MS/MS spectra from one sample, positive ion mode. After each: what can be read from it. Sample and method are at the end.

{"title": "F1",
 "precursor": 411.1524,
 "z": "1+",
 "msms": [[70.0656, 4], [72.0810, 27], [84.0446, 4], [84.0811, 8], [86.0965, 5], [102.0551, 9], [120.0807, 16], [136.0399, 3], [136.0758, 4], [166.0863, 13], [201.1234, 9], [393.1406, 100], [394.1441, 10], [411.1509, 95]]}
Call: Candidate ion formulas, none certain: C20H22F3N2O4+ 0.75; C20H24N2NaO6+ 0.16. If right, neutral C20H21F3N2O4, [M+H]+. Under C20H22F3N2O4+: main product ions: 393.1406 C20H20F3N2O3+, 201.1234 C9H17N2O3+, 166.0863 C9H12NO2+, 136.0758 C8H10NO+, 120.0807 C8H10N+, 102.0551 C4H8NO2+, 86.0965 C5H12N+, 84.0811 C5H10N+, 72.0810 C4H10N+, 70.0656 C4H8N+. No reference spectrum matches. Observed at 76 s.

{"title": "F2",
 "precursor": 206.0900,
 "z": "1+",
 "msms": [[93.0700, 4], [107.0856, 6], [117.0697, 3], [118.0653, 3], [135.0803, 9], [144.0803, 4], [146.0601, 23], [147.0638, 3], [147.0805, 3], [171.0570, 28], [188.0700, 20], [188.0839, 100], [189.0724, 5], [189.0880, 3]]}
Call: No confident formula. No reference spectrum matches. Observed at 71 s.

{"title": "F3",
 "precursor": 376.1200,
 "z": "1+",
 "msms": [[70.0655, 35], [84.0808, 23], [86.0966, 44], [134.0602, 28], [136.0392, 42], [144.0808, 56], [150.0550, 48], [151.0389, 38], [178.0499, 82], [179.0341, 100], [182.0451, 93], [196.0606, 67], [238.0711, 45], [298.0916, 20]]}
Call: By mass alone: 144.0808 C10H10N+, 86.0966 C5H12N+, 84.0808 C5H10N+, 70.0655 C4H8N+. Candidate ion formulas, none certain: C13H23NNaO10+ 0.16; C19H22NO5S+ 0.13. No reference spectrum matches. Observed at 67 s.

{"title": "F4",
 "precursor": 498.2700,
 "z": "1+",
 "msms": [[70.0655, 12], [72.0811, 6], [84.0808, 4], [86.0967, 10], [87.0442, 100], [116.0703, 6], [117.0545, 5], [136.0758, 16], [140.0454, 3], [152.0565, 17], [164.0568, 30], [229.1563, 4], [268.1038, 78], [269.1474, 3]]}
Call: By mass alone: 164.0568 C6H6N5O+, 136.0758 C8H10NO+, 116.0703 C5H10NO2+, 87.0442 C4H7O2+, 86.0967 C5H12N+, 72.0811 C4H10N+, 70.0655 C4H8N+. No confident formula. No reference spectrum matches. Observed at 46 s.

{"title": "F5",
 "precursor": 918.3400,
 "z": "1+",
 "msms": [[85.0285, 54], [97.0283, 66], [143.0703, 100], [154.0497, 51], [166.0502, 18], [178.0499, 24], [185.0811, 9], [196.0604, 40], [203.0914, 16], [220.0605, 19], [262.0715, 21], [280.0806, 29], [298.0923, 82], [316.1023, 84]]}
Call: By mass alone: 154.0497 C7H8NO3+, 143.0703 C7H11O3+, 97.0283 C5H5O2+, 85.0285 C4H5O2+. No confident formula. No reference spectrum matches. Observed at 70 s.

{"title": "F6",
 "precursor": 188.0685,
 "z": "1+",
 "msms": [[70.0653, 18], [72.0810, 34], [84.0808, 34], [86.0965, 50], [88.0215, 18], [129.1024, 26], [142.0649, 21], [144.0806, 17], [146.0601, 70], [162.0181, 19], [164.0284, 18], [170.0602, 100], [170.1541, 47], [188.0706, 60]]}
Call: By mass alone: 144.0806 C10H10N+, 142.0649 C10H8N+, 84.0808 C5H10N+, 70.0653 C4H8N+. No confident formula. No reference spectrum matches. Observed at 79 s.

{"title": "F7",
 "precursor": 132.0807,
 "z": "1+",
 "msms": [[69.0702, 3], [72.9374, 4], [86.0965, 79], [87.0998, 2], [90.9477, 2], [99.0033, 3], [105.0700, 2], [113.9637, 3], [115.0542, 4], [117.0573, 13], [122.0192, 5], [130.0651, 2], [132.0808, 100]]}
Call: Best ion formula, uncertain: C9H10N+. Observed at 49 s.

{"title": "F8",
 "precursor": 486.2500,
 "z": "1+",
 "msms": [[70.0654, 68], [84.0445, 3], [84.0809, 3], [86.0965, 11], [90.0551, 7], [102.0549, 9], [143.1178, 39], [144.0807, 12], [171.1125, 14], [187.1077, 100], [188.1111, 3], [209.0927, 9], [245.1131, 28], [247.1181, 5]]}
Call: By mass alone: 171.1125 C8H15N2O2+, 144.0807 C10H10N+, 143.1178 C7H15N2O+, 102.0549 C4H8NO2+, 90.0551 C3H8NO2+, 86.0965 C5H12N+, 70.0654 C4H8N+. No confident formula. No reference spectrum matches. Observed at 73 s.

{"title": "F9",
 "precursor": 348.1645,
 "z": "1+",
 "msms": [[72.0810, 9, "C4H10N+"], [84.0811, 6, "C5H10N+"], [86.0964, 9, "C5H12N+"], [97.0284, 14, "C5H5O2+"], [154.1227, 18, "C9H16NO+"], [166.1227, 48, "C10H16NO+"], [196.0303, 7], [234.1487, 7, "C14H20NO2+"], [294.1330, 34, "C15H20NO5+ (loss of 3 H2O)"], [312.1437, 21, "C15H22NO6+ (loss of 2 H2O)"], [330.0909, 9], [330.1541, 16, "C15H24NO7+ (loss of H2O)"], [330.1912, 35], [348.1654, 100, "C15H26NO8+ precursor"]]}
Call: Likely formula C15H25NO8 ([M+H]+, ion C15H26NO8+). Observed at 61 s.
Candidates for C15H25NO8 [M+H]+, with the chance of each: O=C(O)CC1(CNC(=O)C2OC(O)C(O)C(O)C2O)CCCCC1 (in silico): 14%; O=C(O)CC1(CNC2OC(C(=O)O)C(O)C(O)C2O)CCCCC1 (in silico): 3%; something else: 83%

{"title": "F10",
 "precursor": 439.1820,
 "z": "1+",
 "msms": [[58.0659, 7, "C3H8N+"], [70.0655, 6, "C4H8N+"], [74.0603, 34, "C3H8NO+"], [84.0807, 10, "C5H10N+"], [86.0966, 100, "C5H12N+"], [120.0810, 37, "C8H10N+"], [136.0754, 9, "C8H10NO+"], [166.0863, 22, "C9H12NO2+"], [196.0609, 7, "C9H10NO4+"], [213.9827, 6], [245.1860, 20], [267.1339, 8, "C13H19N2O4+"], [273.8535, 6], [330.1068, 21, "C13H18N2O8+•"]]}
Call: Best ion formula, uncertain: C19H27N4O8+. This ion alone may not settle the call. Observed at 86 s.

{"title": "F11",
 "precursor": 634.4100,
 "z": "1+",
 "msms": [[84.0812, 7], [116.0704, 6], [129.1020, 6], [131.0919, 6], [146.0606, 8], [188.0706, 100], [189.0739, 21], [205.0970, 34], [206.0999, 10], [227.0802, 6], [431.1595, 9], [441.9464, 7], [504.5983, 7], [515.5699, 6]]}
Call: By mass alone: 129.1020 C6H13N2O+, 116.0704 C5H10NO2+, 84.0812 C5H10N+. No confident formula. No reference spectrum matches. Observed at 51 s.

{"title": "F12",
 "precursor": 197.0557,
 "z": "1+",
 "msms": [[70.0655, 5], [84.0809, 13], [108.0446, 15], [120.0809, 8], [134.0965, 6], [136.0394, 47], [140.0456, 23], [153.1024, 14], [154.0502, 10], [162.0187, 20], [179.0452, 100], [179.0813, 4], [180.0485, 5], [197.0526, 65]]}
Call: Losses from the precursor: H2O to 179.0452, H2O + NH3 to 162.0187. Candidate ion formulas, none certain: C8H9N2O4+ 0.95. If right, neutral C8H8N2O4, [M+H]+. Under C8H9N2O4+: fragments: 179.0452 C8H7N2O3+, 154.0502 C7H8NO3+, 136.0394 C7H6NO2+, 108.0446 C6H6NO+. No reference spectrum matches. Observed at 45 s.

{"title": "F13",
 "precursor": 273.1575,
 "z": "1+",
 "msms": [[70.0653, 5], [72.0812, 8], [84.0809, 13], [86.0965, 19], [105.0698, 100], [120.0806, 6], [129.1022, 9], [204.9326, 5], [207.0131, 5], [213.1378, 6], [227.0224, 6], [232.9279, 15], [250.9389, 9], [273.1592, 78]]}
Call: By mass alone: 129.1022 C6H13N2O+, 120.0806 C8H10N+, 105.0698 C8H9+, 86.0965 C5H12N+, 84.0809 C5H10N+, 72.0812 C4H10N+, 70.0653 C4H8N+. No confident formula. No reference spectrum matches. Observed at 80 s.

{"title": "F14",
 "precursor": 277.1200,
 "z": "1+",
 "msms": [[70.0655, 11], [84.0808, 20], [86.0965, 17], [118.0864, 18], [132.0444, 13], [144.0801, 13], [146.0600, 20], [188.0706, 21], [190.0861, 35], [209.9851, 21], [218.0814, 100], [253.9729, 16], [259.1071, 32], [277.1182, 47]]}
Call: By mass alone: 118.0864 C5H12NO2+, 86.0965 C5H12N+, 84.0808 C5H10N+, 70.0655 C4H8N+. No confident formula. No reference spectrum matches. Observed at 70 s.

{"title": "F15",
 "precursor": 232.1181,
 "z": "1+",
 "msms": [[57.0703, 22, "C4H9+"], [72.0811, 56, "C4H10N+"], [74.0603, 25, "C3H8NO+"], [84.0444, 41, "C4H6NO+"], [84.0808, 30, "C5H10N+"], [84.9597, 21], [86.0965, 87, "C5H12N+"], [102.0548, 27, "C4H8NO2+"], [120.0808, 27, "C8H10N+"], [129.1024, 20], [130.0499, 100, "C5H8NO3+"], [148.0604, 91, "C5H10NO4+ (loss of C5H8O)"], [176.9381, 22], [215.0814, 43]]}
Call: Best ion formula, uncertain: C10H18NO5+. This scan alone may not settle the call. Observed at 79 s.

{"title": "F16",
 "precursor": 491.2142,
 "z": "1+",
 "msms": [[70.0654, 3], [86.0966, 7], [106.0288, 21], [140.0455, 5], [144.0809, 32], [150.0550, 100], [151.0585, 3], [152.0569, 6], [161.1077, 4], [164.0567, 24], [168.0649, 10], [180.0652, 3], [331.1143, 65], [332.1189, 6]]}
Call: By mass alone: 164.0567 C6H6N5O+, 144.0809 C10H10N+, 86.0966 C5H12N+. No confident formula. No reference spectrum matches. Observed at 72 s.

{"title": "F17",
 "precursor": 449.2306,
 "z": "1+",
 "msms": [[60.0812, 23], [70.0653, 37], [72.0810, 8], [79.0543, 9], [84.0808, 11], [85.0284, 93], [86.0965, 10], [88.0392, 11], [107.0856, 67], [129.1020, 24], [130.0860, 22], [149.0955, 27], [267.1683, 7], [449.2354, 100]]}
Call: By mass alone: 130.0860 C6H12NO2+, 129.1020 C6H13N2O+, 107.0856 C8H11+, 88.0392 C3H6NO2+, 86.0965 C5H12N+, 85.0284 C4H5O2+, 84.0808 C5H10N+, 79.0543 C6H7+, 72.0810 C4H10N+, 70.0653 C4H8N+, 60.0812 C3H10N+. Candidate ion formulas, none certain: C20H37N2O7S+ 0.08. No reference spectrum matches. Observed at 83 s.

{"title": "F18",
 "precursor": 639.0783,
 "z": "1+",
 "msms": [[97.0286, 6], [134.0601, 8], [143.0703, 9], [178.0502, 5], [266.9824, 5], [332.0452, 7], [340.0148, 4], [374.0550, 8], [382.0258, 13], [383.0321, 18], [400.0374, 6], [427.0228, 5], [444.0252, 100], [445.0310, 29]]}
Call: By mass alone: 143.0703 C7H11O3+, 97.0286 C5H5O2+. No confident formula. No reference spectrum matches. Observed at 89 s.

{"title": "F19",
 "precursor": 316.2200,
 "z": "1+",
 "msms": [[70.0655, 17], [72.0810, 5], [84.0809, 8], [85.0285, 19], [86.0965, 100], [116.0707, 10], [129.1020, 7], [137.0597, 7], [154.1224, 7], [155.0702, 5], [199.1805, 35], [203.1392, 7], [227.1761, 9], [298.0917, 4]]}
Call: By mass alone: 116.0707 C5H10NO2+, 86.0965 C5H12N+, 85.0285 C4H5O2+, 84.0809 C5H10N+, 72.0810 C4H10N+, 70.0655 C4H8N+. No confident formula. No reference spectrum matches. Observed at 73 s.

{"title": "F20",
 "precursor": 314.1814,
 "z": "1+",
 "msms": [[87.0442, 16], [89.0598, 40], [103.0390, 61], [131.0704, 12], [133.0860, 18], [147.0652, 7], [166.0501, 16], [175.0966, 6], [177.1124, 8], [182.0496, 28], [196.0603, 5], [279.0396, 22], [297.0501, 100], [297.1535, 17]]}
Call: By mass alone: 133.0860 C6H13O3+, 103.0390 C4H7O3+, 89.0598 C4H9O2+, 87.0442 C4H7O2+. No confident formula. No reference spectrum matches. Observed at 91 s.

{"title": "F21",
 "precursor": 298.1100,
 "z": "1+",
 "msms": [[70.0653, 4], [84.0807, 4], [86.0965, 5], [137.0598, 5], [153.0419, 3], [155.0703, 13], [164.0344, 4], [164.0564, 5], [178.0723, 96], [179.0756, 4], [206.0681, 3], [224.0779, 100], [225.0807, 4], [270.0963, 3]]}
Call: By mass alone: 155.0703 C8H11O3+, 86.0965 C5H12N+. No confident formula. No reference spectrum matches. Observed at 64 s.

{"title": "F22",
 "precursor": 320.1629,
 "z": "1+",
 "msms": [[56.0500, 20, "C3H6N+"], [72.0812, 30, "C4H10N+"], [104.0529, 58, "C4H10NS+"], [130.0687, 40, "C6H12NS+"], [175.0902, 74, "C7H15N2OS+"], [186.0546, 27, "C3H12N3O4S+"], [189.1234, 33, "C8H17N2O3+"], [203.0846, 37, "C8H15N2O2S+"], [204.0665, 22], [208.0281, 61], [226.0389, 53], [252.0173, 29], [270.0285, 100], [280.0114, 21]]}
Call: Best ion formula, uncertain: C13H26N3O4S+. This spectrum alone may not be enough to confirm it. Observed at 86 s.
Candidates for C13H25N3O4S [M+H]+, with the chance of each: Gly-Leu-Met, CSCCC(NC(=O)C(CC(C)C)NC(=O)CN)C(=O)O: 11%; something else: 89%

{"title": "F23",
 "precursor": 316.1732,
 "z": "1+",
 "msms": [[70.0654, 32, "C4H8N+"], [72.0811, 10, "C4H10N+"], [84.0808, 13, "C5H10N+"], [85.0285, 50, "C4H5O2+"], [86.0965, 100, "C5H12N+"], [116.0706, 24, "C5H10NO2+"], [129.1022, 15], [137.0598, 31, "C8H9O2+"], [154.1228, 13, "C9H16NO+"], [155.0698, 15, "C8H11O3+"], [173.1289, 12], [199.1802, 33], [217.1218, 14, "C14H17O2+ (loss of CH9NO4)"], [316.1750, 61, "C15H26NO6+ precursor"]]}
Call: Best ion formula, uncertain: C15H26NO6+. Observed at 74 s.

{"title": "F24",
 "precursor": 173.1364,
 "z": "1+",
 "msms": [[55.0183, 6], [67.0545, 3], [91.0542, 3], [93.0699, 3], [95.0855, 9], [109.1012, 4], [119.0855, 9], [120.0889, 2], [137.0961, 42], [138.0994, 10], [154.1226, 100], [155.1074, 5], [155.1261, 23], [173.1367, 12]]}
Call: [M+H]+ of C9H17NO2, probably gabapentin, NCC1(CC(=O)O)CCCCC1. What was isolated is the M+1 isotope of that ion. Observed at 53 s.

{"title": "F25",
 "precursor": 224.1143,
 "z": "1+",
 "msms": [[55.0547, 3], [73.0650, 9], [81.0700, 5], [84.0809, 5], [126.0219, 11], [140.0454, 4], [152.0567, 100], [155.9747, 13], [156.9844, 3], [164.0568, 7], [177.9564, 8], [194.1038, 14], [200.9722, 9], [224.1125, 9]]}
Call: Losses from the precursor: CH2O to 194.1038. By mass alone: 164.0568 C6H6N5O+, 73.0650 C4H9O+. Candidate ion formulas, none certain: C9H14N5O2+ 0.39. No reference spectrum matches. Observed at 79 s.

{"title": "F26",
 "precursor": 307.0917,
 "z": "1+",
 "msms": [[70.0291, 27, "C3H4NO+"], [86.0965, 2], [88.0394, 6, "C3H6NO2+"], [134.0447, 3], [146.0601, 100, "C9H8NO+"], [147.0637, 4], [174.0550, 27, "C10H8NO2+"], [192.0655, 4, "C10H10NO3+"], [243.0765, 2], [261.0865, 6, "C13H13N2O4+ (loss of CH2O2)"], [289.0813, 3], [307.0916, 3, "C14H15N2O6+ precursor"]]}
Call: Tentatively 2-oxindole-3-acetyl-aspartic acid, O=C(O)CC(NC(=O)CC1C(=O)Nc2ccccc21)C(=O)O (C14H14N2O6, [M+H]+). Observed at 81 s.
Candidates for C14H14N2O6 [M+H]+, with the chance of each: 2-oxindole-3-acetyl-aspartic acid, O=C(O)CC(NC(=O)CC1C(=O)Nc2ccccc21)C(=O)O: 68%; something else: 32%

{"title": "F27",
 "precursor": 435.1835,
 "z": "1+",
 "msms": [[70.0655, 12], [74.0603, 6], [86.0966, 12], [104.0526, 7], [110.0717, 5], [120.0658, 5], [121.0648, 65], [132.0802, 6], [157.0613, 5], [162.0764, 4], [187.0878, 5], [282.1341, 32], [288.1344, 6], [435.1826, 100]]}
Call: By mass alone: 162.0764 C6H12NO4+, 157.0613 C6H9N2O3+, 132.0802 C9H10N+, 121.0648 C8H9O+, 120.0658 C4H10NO3+, 86.0966 C5H12N+, 74.0603 C3H8NO+, 70.0655 C4H8N+. No confident formula. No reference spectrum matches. Observed at 83 s.

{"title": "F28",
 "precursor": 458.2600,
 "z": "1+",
 "msms": [[70.0655, 100, "C4H8N+"], [72.0810, 19, "C4H10N+"], [86.0966, 52, "C5H12N+"], [97.0285, 8, "C5H5O2+"], [115.0865, 6, "C5H11N2O+"], [116.0708, 24, "C5H10NO2+"], [129.1023, 11, "C6H13N2O+"], [155.0703, 18, "C8H11O3+"], [187.1081, 9, "C8H15N2O3+"], [203.1032, 58, "C8H15N2O4+"], [217.1187, 47, "C9H17N2O4+"], [229.1548, 5, "C11H21N2O3+"], [244.1286, 6, "C10H18N3O4+"], [245.1127, 26, "C10H17N2O5+"]]}
Call: Best ion formula, uncertain: C20H36N5O7+. Observed at 84 s.

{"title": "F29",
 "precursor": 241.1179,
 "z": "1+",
 "msms": [[70.0654, 100, "C4H8N+"], [72.0812, 16, "C4H10N+"], [84.0811, 26, "C5H10N+"], [86.0969, 30, "C5H12N+"], [98.0967, 11, "C6H12N+"], [129.1031, 12, "C6H13N2O+"], [156.0764, 10], [158.1180, 30, "C8H16NO2+ (loss of C3HNO2)"], [178.0507, 36, "C9H8NO3+ (loss of C2H9NO)"], [180.0211, 29], [195.0518, 12, "C9H9NO4+•"], [196.0342, 62], [196.0611, 44, "C9H10NO4+ (loss of C2H7N)"], [197.0378, 13]]}
Call: Best ion formula, uncertain: C11H17N2O4+. Observed at 88 s.

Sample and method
Species: Homo sapiens
Instrument: Q Exactive
Preparation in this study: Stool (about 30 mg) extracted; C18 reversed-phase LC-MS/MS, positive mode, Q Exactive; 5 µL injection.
Material: feces
Clinical group: inflammatory bowel disease
Method: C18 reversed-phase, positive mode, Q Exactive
Title: SEED - Hyperbaric
